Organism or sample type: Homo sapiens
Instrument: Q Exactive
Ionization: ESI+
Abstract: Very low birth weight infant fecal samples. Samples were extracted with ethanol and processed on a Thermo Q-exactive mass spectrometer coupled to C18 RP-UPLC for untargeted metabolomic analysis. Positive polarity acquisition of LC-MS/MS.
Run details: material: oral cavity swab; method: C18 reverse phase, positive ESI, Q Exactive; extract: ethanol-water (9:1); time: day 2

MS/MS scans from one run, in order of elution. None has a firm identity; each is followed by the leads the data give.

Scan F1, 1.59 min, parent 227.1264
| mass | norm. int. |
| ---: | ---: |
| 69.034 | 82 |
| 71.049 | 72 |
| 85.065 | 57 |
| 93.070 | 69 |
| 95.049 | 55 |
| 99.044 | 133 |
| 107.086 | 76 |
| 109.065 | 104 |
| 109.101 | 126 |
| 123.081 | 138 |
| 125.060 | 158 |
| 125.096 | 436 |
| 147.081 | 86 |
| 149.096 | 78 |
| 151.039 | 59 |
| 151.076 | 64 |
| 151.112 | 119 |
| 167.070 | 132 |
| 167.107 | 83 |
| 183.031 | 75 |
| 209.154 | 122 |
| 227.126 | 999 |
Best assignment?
Tentative formulas, best first: C12H19O4+ (87% of fragment height). If C12H19O4+: main product ions: 167.107 C10H15O2+, 167.070 C9H11O3+, 151.112 C10H15O+, 151.076 C9H11O2+, 149.096 C10H13O+, 147.081 C10H11O+, 125.096 C8H13O+, 125.060 C7H9O2+, 123.081 C8H11O+, 109.101 C8H13+, 109.065 C7H9O+, 107.086 C8H11+, 99.044 C5H7O2+, 95.049 C6H7O+, 93.070 C7H9+, 85.065 C5H9O+, 71.049 C4H7O+, 69.034 C4H5O+. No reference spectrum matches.

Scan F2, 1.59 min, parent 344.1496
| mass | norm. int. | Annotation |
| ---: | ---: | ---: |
| 87.044 | 135 | C4H7O2+ |
| 89.060 | 154 |  |
| 99.044 | 94 | C5H7O2+ |
| 105.034 | 412 | C7H5O+ |
| 123.044 | 237 | C7H7O2+ |
| 127.039 | 70 | C6H7O3+ |
| 133.086 | 79 |  |
| 147.044 | 66 | C9H7O2+ (C10H15NO3 lost) |
| 163.039 | 74 | C9H7O3+ (C10H15NO2 lost) |
| 163.075 | 573 | C10H11O2+ (C9H11NO3 lost) |
| 164.079 | 98 |  |
| 165.055 | 185 | C9H9O3+ (C10H13NO2 lost) |
| 181.050 | 389 | C9H9O4+ (C10H13NO lost) |
| 193.049 | 353 | C10H9O4+ (C9H13NO lost) |
| 211.075 | 999 | C14H11O2+ (C5H11NO3 lost) |
| 212.079 | 139 |  |
| 225.091 | 100 | C15H13O2+ (C4H9NO3 lost) |
| 263.107 | 85 | C18H15O2+ (CH7NO3 lost) |
| 285.111 | 355 | C17H17O4+ (C2H5NO lost) |
| 286.115 | 62 |  |
| 313.105 | 70 | C18H17O5+ (CH5N lost) |
| 344.149 | 841 | C19H22NO5+ precursor |
Annotation?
Ion C19H22NO5+, likely [M+NH4]+ of C19H18O5; structure open. Confidence 0.81.

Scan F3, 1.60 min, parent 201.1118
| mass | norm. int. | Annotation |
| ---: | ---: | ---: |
| 71.049 | 119 | C4H7O+ (C6H10O3 lost) |
| 81.070 | 192 | C6H9+ (C4H8O4 lost) |
| 93.070 | 96 | C7H9+ (C3H8O4 lost) |
| 95.086 | 383 | C7H11+ (C3H6O4 lost) |
| 97.065 | 91 | C6H9O+ (C4H8O3 lost) |
| 97.101 | 85 | C7H13+ (C3H4O4 lost) |
| 99.044 | 999 | C5H7O2+ (C5H10O2 lost) |
| 109.101 | 93 | C8H13+ (C2H4O4 lost) |
| 119.086 | 116 | C9H11+ (CH6O4 lost) |
| 123.080 | 345 | C8H11O+ (C2H6O3 lost) |
| 125.060 | 144 | C7H9O2+ (C3H8O2 lost) |
| 127.075 | 244 | C7H11O2+ (C3H6O2 lost) |
| 128.951 | 120 |  |
| 137.096 | 258 | C9H13O+ (CH2O2 + H2O lost) |
| 140.107 | 453 |  |
| 141.091 | 204 | C8H13O2+ (C2H4O2 lost) |
| 147.081 | 110 | C10H11O+ (3 H2O lost) |
| 155.107 | 358 | C9H15O2+ (CH2O2 lost) |
| 158.118 | 110 |  |
| 165.091 | 431 | C10H13O2+ (2 H2O lost) |
| 169.013 | 166 |  |
| 183.102 | 735 | C10H15O3+ (H2O lost) |
Annotation?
Ion C10H17O4+, likely [M+H]+ of C10H16O4; structure open. Confidence 0.87.
Chance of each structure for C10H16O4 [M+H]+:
  6,9-dioxo-decanoic acid, CC(=O)CCC(=O)CCCCC(=O)O (0.33)
  something else (0.67)

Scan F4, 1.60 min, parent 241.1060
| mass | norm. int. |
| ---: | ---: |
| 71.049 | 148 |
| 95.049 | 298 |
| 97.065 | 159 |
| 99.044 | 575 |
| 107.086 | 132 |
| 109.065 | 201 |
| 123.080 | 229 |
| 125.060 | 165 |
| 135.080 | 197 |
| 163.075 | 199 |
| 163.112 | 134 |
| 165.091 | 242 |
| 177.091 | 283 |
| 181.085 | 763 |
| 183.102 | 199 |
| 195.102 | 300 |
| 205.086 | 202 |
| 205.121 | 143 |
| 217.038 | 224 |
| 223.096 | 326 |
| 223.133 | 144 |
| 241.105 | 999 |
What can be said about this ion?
Losses from the precursor: H2O to 223.096, CH2O2 to 195.102, C2H4O2 to 181.085, C6H10O4 to 95.049. Fragments with one fitting formula: 107.086 C8H11+, 71.049 C4H7O+. No formula scored well. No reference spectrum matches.

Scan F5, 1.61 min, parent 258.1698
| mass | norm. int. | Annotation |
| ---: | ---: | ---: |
| 95.049 | 860 | C6H7O+ (C7H17NO3 lost) |
| 97.065 | 418 | C6H9O+ (C7H15NO3 lost) |
| 99.044 | 999 | C5H7O2+ (C8H17NO2 lost) |
| 109.065 | 587 | C7H9O+ (C6H15NO3 lost) |
| 111.080 | 436 | C7H11O+ (C6H13NO3 lost) |
| 121.065 | 386 | C8H9O+ (C5H15NO3 lost) |
| 123.081 | 403 | C8H11O+ (C5H13NO3 lost) |
| 125.060 | 461 | C7H9O2+ (C6H15NO2 lost) |
| 129.055 | 515 | C6H9O3+ (C7H15NO lost) |
| 135.081 | 597 | C9H11O+ (C4H13NO3 lost) |
| 139.075 | 903 | C8H11O2+ (C5H13NO2 lost) |
| 153.091 | 408 | C9H13O2+ (C4H11NO2 lost) |
| 165.091 | 391 | C10H13O2+ (C3H11NO2 lost) |
| 167.070 | 912 |  |
| 177.091 | 424 | C11H13O2+ (C2H11NO2 lost) |
| 183.100 | 764 |  |
| 195.102 | 433 | C11H15O3+ (C2H9NO lost) |
| 217.039 | 543 |  |
| 223.097 | 559 |  |
| 239.127 | 394 |  |
| 241.039 | 924 |  |
| 241.107 | 786 |  |
What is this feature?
Tentative composition C13H24NO4+. Confidence 0.60.

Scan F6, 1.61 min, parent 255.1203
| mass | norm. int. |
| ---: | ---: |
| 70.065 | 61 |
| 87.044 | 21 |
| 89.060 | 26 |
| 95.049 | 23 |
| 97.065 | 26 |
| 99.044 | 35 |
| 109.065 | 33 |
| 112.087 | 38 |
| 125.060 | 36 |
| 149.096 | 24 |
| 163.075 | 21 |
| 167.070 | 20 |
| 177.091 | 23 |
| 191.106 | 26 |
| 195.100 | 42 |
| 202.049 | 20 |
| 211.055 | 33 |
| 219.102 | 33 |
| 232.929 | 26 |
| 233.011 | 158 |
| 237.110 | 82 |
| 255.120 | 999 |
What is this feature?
Losses from the precursor: H2O to 237.110, C2H4O2 to 195.100. Fragments with one fitting formula: 89.060 C4H9O2+, 87.044 C4H7O2+, 70.065 C4H8N+. Often a marker: 89.060 (polyethylene glycol unit), 70.065 (proline immonium); isomers are possible. No formula scored well. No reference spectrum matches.

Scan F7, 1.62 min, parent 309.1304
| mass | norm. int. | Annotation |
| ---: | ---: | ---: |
| 71.049 | 8 | C4H7O+ |
| 87.044 | 7 | C4H7O2+ |
| 93.070 | 7 | C7H9+ |
| 95.049 | 7 | C6H7O+ |
| 99.044 | 13 | C5H7O2+ |
| 109.101 | 36 | C8H13+ |
| 123.080 | 20 | C8H11O+ (C6H11NaO5 lost) |
| 125.096 | 8 | C8H13O+ (C6H9NaO5 lost) |
| 127.112 | 49 | C8H15O+ (C6H7NaO5 lost) |
| 133.101 | 7 | C10H13+ (C4H9NaO6 lost) |
| 137.060 | 7 | C8H9O2+ (C6H13NaO4 lost) |
| 151.112 | 15 | C10H15O+ (C4H7NaO5 lost) |
| 153.091 | 7 | C9H13O2+ (C5H9NaO4 lost) |
| 185.081 | 8 | C9H13O4+ (C5H9NaO2 lost) |
| 191.143 | 17 | C13H19O+ (CH3NaO5 lost) |
| 209.154 | 51 |  |
| 210.157 | 7 |  |
| 215.070 | 41 |  |
| 216.073 | 7 |  |
| 227.165 | 47 |  |
| 291.120 | 38 | C14H20NaO5+ (H2O lost) |
| 309.130 | 999 | C14H22NaO6+ precursor |
Which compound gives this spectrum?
Tentative composition C14H22NaO6+. Confidence 0.58.

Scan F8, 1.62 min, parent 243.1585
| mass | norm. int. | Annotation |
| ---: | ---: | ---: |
| 71.050 | 95 | C4H7O+ (C9H16O3 lost) |
| 81.070 | 122 | C6H9+ (C7H14O4 lost) |
| 85.065 | 175 | C5H9O+ (C8H14O3 lost) |
| 95.049 | 318 | C6H7O+ (C7H16O3 lost) |
| 97.065 | 83 | C6H9O+ (C7H14O3 lost) |
| 99.044 | 208 | C5H7O2+ (C8H16O2 lost) |
| 99.080 | 108 | C6H11O+ (C7H12O3 lost) |
| 107.086 | 187 | C8H11+ (C5H12O4 lost) |
| 109.065 | 999 | C7H9O+ (C6H14O3 lost) |
| 113.060 | 108 | C6H9O2+ (C7H14O2 lost) |
| 123.080 | 210 | C8H11O+ (C5H12O3 lost) |
| 125.060 | 83 | C7H9O2+ (C6H14O2 lost) |
| 125.096 | 149 | C8H13O+ (C5H10O3 lost) |
| 143.107 | 164 | C8H15O2+ (C5H8O2 lost) |
| 149.096 | 407 | C10H13O+ (C3H10O3 lost) |
| 153.091 | 140 | C9H13O2+ (C4H10O2 lost) |
| 165.091 | 100 | C10H13O2+ (C3H10O2 lost) |
| 167.107 | 358 | C10H15O2+ (C3H8O2 lost) |
| 189.091 | 103 |  |
| 207.102 | 100 |  |
| 207.138 | 259 | C13H19O2+ (2 H2O lost) |
| 225.149 | 104 | C13H21O3+ (H2O lost) |
What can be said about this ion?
Ion C13H23O4+, likely [M+H]+ of C13H22O4; structure open. Confidence 0.84.

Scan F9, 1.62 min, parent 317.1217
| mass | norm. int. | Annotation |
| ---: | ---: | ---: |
| 62.061 | 61 |  |
| 81.034 | 45 | C5H5O+ |
| 81.070 | 50 | C6H9+ |
| 87.044 | 526 | C4H7O2+ |
| 95.049 | 56 | C6H7O+ |
| 99.044 | 72 | C5H7O2+ |
| 102.091 | 765 |  |
| 103.094 | 59 |  |
| 105.034 | 79 | C7H5O+ |
| 123.117 | 180 | C9H15+ (C5H6O8 lost) |
| 149.060 | 377 | C9H9O2+ (C5H12O6 lost) |
| 150.063 | 340 |  |
| 153.055 | 64 | C8H9O3+ (C6H12O5 lost) |
| 165.055 | 144 | C9H9O3+ (C5H12O5 lost) |
| 170.057 | 57 |  |
| 175.097 | 115 | C8H15O4+ (C6H6O4 lost) |
| 185.081 | 49 | C9H13O4+ (C5H8O4 lost) |
| 259.115 | 100 |  |
| 263.093 | 64 | C14H15O5+ (3 H2O lost) |
| 265.107 | 64 |  |
| 283.118 | 68 |  |
| 317.121 | 999 | C14H21O8+ precursor |
What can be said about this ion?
Ion C14H21O8+, likely [M+H]+ of C14H20O8; structure open. This scan alone may not settle the call. Confidence 0.78.

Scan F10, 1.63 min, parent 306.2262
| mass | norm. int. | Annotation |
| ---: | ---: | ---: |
| 85.029 | 347 | C4H5O2+ |
| 85.065 | 183 | C5H9O+ |
| 87.044 | 408 | C4H7O2+ |
| 99.044 | 368 | C5H7O2+ |
| 103.039 | 338 | C4H7O3+ |
| 109.065 | 508 | C7H9O+ (C8H23NO4 lost) |
| 123.044 | 397 | C7H7O2+ (C8H25NO3 lost) |
| 125.096 | 245 | C8H13O+ (C7H19NO4 lost) |
| 127.039 | 392 | C6H7O3+ (C9H25NO2 lost) |
| 137.060 | 472 | C8H9O2+ (C7H23NO3 lost) |
| 138.063 | 345 |  |
| 139.039 | 361 | C7H7O3+ (C8H25NO2 lost) |
| 139.065 | 198 |  |
| 143.107 | 424 | C8H15O2+ (C7H17NO3 lost) |
| 149.096 | 314 | C10H13O+ (C5H19NO4 lost) |
| 153.091 | 179 | C9H13O2+ (C6H19NO3 lost) |
| 155.034 | 203 |  |
| 167.107 | 523 | C10H15O2+ (C5H17NO3 lost) |
| 207.138 | 804 | C13H19O2+ (C2H13NO3 lost) |
| 225.149 | 999 | C13H21O3+ (C2H11NO2 lost) |
| 243.159 | 719 | C13H23O4+ (C2H9NO lost) |
| 289.070 | 188 |  |
What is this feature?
Ion C15H32NO5+, likely [M+NH4]+ of C15H28O5; structure open. Confidence 0.75.

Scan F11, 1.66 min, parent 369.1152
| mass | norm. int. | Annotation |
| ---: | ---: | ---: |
| 71.049 | 91 | C4H7O+ |
| 127.075 | 142 | C7H11O2+ |
| 131.070 | 74 | C6H11O3+ |
| 137.060 | 48 | C8H9O2+ |
| 145.086 | 999 | C7H13O3+ |
| 167.070 | 52 | C9H11O3+ |
| 191.091 | 95 | C8H15O5+ (C7H7NaO4 lost) |
| 369.115 | 182 | C15H22NaO9+ precursor |
Best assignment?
Ion C15H22NaO9+, likely [M+Na]+ of C15H22O9; structure open. This scan alone may not settle the call. Confidence 0.71.

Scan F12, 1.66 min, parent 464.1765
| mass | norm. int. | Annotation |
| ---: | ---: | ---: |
| 69.034 | 52 | C4H5O+ |
| 85.029 | 580 | C4H5O2+ |
| 97.029 | 227 | C5H5O2+ |
| 99.044 | 133 | C5H7O2+ |
| 103.039 | 800 | C4H7O3+ |
| 109.028 | 181 | C6H5O2+ |
| 127.039 | 999 | C6H7O3+ |
| 128.042 | 43 |  |
| 145.050 | 730 | C6H9O4+ |
| 146.053 | 50 |  |
| 163.060 | 265 | C6H11O5+ |
| 169.049 | 85 | C8H9O4+ |
| 187.060 | 90 | C8H11O5+ |
| 205.047 | 52 |  |
| 207.065 | 179 | C11H11O4+ |
| 231.065 | 169 | C13H11O4+ |
| 247.080 | 89 | C10H15O7+ |
| 249.076 | 217 | C13H13O5+ |
| 250.079 | 43 |  |
| 265.105 | 43 |  |
| 271.081 | 92 | C12H15O7+ (C7H15NO5 lost) |
| 447.347 | 48 |  |
Best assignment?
Tentatively COc1cc(OC2OC(COC(=O)CC(C)(O)CC(=O)O)C(O)C(O)C2O)ccc1O or a related isomer (C19H26O12, [M+NH4]+). Confidence 0.51.
Chance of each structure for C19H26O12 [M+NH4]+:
  COc1cc(OC2OC(COC(=O)CC(C)(O)CC(=O)O)C(O)C(O)C2O)ccc1O (0.28)
  something else (0.72)

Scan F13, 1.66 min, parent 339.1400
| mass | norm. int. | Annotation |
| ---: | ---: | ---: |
| 69.034 | 17 | C4H5O+ |
| 95.049 | 16 | C6H7O+ |
| 97.029 | 18 | C5H5O2+ |
| 125.059 | 17 | C7H9O2+ |
| 137.060 | 18 | C8H9O2+ |
| 148.076 | 34 |  |
| 153.055 | 103 | C8H9O3+ (C7H15NaO4 lost) |
| 158.996 | 19 |  |
| 167.070 | 16 | C9H11O3+ (C6H13NaO4 lost) |
| 181.085 | 15 | C8H14NaO3+ (C7H10O4 lost) |
| 185.081 | 241 | C9H13O4+ (C6H11NaO3 lost) |
| 186.084 | 19 |  |
| 217.038 | 79 |  |
| 223.055 | 18 |  |
| 239.089 | 54 | C10H16NaO5+ (C5H8O2 lost) |
| 259.065 | 47 |  |
| 268.071 | 39 |  |
| 279.120 | 38 | C13H20NaO5+ (C2H4O2 lost) |
| 294.133 | 18 |  |
| 321.130 | 66 | C15H22NaO6+ (H2O lost) |
| 322.134 | 15 |  |
| 339.142 | 999 | C15H24NaO7+ precursor |
What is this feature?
Ion C15H24NaO7+, likely [M+Na]+ of C15H24O7; structure open. Confidence 0.79.

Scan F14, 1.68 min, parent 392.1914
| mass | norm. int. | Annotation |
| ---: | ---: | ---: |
| 107.049 | 95 | C7H7O+ |
| 135.081 | 67 | C9H11O+ |
| 137.060 | 49 | C8H9O2+ |
| 149.023 | 155 | C8H5O3+ |
| 163.075 | 342 | C10H11O2+ |
| 167.070 | 596 | C9H11O3+ |
| 168.074 | 62 |  |
| 195.102 | 336 | C11H15O3+ (C6H15NO6 lost) |
| 196.105 | 43 |  |
| 213.112 | 999 | C11H17O4+ (C6H13NO5 lost) |
| 214.116 | 118 |  |
Best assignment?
Tentatively Dihydrosyringin, COc1cc(CCCO)cc(OC)c1OC1OC(CO)C(O)C(O)C1O or a related isomer (C17H26O9, [M+NH4]+). Class: Organooxygen compounds. Confidence 0.62.
Chance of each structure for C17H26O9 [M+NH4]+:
  Dihydrosyringin, COc1cc(CCCO)cc(OC)c1OC1OC(CO)C(O)C(O)C1O (0.62)
  something else (0.38)

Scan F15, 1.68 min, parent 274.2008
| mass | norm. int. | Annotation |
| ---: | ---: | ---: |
| 74.097 | 193 |  |
| 95.049 | 756 | C6H7O+ (C8H21NO3 lost) |
| 95.085 | 163 | C7H11+ (C7H17NO4 lost) |
| 99.044 | 464 | C5H7O2+ (C9H21NO2 lost) |
| 101.060 | 156 | C5H9O2+ (C9H19NO2 lost) |
| 109.065 | 253 | C7H9O+ (C7H19NO3 lost) |
| 111.081 | 177 | C7H11O+ (C7H17NO3 lost) |
| 123.080 | 136 | C8H11O+ (C6H17NO3 lost) |
| 127.075 | 112 | C7H11O2+ (C7H17NO2 lost) |
| 135.080 | 132 | C9H11O+ (C5H17NO3 lost) |
| 140.107 | 206 |  |
| 151.112 | 154 |  |
| 153.091 | 999 |  |
| 154.095 | 103 |  |
| 169.123 | 156 | C10H17O2+ (C4H11NO2 lost) |
| 193.122 | 116 | C12H17O2+ (C2H11NO2 lost) |
| 195.102 | 100 |  |
| 197.117 | 114 | C11H17O3+ (C3H11NO lost) |
| 211.133 | 673 | C12H19O3+ (C2H9NO lost) |
| 221.118 | 132 |  |
| 239.128 | 135 |  |
| 274.201 | 268 | C14H28NO4+ precursor |
Annotation?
Tentative composition C14H28NO4+. Confidence 0.69.
